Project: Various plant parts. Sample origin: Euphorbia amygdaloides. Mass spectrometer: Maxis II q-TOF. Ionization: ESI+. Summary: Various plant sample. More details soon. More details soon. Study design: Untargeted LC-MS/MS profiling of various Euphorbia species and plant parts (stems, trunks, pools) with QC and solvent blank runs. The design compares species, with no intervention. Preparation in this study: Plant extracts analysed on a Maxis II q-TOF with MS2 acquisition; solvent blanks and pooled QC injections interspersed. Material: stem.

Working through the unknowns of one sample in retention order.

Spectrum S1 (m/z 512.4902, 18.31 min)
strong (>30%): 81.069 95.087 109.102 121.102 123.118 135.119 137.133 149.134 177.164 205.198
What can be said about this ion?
Fragments with one fitting formula: 149.134 C11H17+, 137.133 C10H17+, 123.118 C9H15+, 121.102 C9H13+, 109.102 C8H13+, 95.087 C7H11+.

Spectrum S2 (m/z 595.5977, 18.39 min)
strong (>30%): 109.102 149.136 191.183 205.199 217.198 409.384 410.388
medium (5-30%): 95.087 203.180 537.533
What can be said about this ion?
Fragments with one fitting formula: 109.102 C8H13+.

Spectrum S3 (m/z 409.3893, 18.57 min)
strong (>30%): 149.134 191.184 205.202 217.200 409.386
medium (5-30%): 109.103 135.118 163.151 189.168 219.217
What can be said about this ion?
Fragments with one fitting formula: 135.118 C10H15+.

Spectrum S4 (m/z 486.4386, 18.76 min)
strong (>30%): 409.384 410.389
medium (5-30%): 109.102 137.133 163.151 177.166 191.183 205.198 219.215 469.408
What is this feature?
Fragments with one fitting formula: 137.133 C10H17+, 109.102 C8H13+.

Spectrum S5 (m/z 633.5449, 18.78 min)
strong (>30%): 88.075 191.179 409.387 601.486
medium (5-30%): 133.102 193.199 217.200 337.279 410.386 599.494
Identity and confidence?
Composition C40H73O5+; not identified further. A better scan would help confirm this. Some main peaks are unassigned, so the spectrum may be mixed.

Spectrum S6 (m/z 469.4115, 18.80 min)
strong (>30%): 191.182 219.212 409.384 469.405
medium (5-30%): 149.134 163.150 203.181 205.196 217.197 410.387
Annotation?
Fragments with one fitting formula: 149.134 C11H17+.

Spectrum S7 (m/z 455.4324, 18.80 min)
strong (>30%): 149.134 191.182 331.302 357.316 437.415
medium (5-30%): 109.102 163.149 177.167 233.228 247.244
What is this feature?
Fragments with one fitting formula: 163.149 C12H19+, 149.134 C11H17+, 109.102 C8H13+.

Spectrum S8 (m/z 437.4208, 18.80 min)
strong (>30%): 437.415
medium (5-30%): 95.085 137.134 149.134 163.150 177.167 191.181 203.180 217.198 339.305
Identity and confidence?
Fragments with one fitting formula: 149.134 C11H17+.

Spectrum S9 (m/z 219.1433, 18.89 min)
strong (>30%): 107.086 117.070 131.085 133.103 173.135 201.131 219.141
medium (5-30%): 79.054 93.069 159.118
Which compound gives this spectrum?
Mass differences fit H2O to 201.131. Tentative formulas, best first: C11H23O2S+ 0.51. The first would be C11H22O2S as [M+H]+. Assuming C11H23O2S+: fragment formulas: 201.131 C11H21OS+, 173.135 C10H21S+, 133.103 C7H17S+, 107.086 C8H11+, 93.069 C7H9+, 79.054 C6H7+.

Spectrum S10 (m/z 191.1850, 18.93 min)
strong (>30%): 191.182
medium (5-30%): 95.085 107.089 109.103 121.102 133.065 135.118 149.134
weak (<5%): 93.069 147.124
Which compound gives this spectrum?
Fragments with one fitting formula: 147.124 C5H15N4O+.

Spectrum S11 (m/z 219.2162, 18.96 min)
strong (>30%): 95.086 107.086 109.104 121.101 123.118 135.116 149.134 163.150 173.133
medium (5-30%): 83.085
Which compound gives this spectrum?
Unknown.

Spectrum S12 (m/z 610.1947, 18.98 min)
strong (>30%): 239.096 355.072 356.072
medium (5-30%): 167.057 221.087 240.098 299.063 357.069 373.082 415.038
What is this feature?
Likely siloxane background ion. Confidence 0.95.

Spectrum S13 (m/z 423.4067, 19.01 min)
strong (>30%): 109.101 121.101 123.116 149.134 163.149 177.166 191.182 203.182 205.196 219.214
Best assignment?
Fragments with one fitting formula: 163.149 C12H19+, 149.134 C11H17+.

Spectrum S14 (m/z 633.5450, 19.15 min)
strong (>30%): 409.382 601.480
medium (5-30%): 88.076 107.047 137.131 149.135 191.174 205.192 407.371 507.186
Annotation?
Fragments with one fitting formula: 88.076 C4H10NO+.

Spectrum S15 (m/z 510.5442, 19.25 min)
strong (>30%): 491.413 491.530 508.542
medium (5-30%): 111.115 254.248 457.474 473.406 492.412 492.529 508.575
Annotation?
Mass differences fit H2O to 492.529. Fragments with one fitting formula: 111.115 C8H15+.

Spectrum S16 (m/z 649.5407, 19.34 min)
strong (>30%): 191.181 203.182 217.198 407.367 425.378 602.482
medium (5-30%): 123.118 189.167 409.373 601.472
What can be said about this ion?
Fragments with one fitting formula: 123.118 C9H15+.

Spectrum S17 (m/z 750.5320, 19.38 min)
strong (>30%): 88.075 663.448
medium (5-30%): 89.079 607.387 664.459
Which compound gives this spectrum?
Fragments with one fitting formula: 88.075 C4H10NO+. Tentative formulas, best first: C39H76NO12+ 0.14.

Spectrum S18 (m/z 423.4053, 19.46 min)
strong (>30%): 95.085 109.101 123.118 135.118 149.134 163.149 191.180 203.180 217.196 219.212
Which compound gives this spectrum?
Fragments with one fitting formula: 163.149 C12H19+, 149.134 C11H17+, 135.118 C10H15+, 123.118 C9H15+.

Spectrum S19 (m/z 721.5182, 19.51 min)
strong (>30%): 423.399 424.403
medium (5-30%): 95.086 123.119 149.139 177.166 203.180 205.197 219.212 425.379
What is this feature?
Fragments with one fitting formula: 149.139 C5H17N4O+.

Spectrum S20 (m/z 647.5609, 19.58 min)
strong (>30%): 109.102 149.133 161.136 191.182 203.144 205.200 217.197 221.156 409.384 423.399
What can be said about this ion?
Fragments with one fitting formula: 149.133 C11H17+, 109.102 C8H13+.

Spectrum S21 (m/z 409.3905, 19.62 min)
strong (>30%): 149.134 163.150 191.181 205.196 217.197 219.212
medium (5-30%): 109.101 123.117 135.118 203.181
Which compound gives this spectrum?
Fragments with one fitting formula: 149.134 C11H17+, 135.118 C10H15+.

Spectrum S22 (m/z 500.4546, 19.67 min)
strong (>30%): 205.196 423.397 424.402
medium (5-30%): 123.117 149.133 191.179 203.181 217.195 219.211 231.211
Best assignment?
Fragments with one fitting formula: 149.133 C11H17+. Tentative formulas, best first: C32H58N3O+ 0.17.

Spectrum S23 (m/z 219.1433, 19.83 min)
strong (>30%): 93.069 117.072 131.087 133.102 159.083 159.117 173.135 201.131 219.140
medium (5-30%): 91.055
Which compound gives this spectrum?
Mass differences fit H2O to 201.131. Tentative formulas, best first: C11H23O2S+ 0.52. The first would be C11H22O2S as [M+H]+. Assuming C11H23O2S+: peaks explained: 201.131 C11H21OS+, 173.135 C10H21S+, 159.083 C8H15OS+, 133.102 C10H13+, 117.072 C6H13S+, 93.069 C7H9+, 91.055 C7H7+.

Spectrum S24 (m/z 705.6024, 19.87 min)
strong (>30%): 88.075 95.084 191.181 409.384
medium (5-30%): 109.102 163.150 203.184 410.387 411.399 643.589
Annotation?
Fragments with one fitting formula: 109.102 C8H13+, 88.075 C4H10NO+.

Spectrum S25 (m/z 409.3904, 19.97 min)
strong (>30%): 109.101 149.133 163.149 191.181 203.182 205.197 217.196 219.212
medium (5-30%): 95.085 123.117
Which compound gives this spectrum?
Fragments with one fitting formula: 163.149 C12H19+, 149.133 C11H17+.
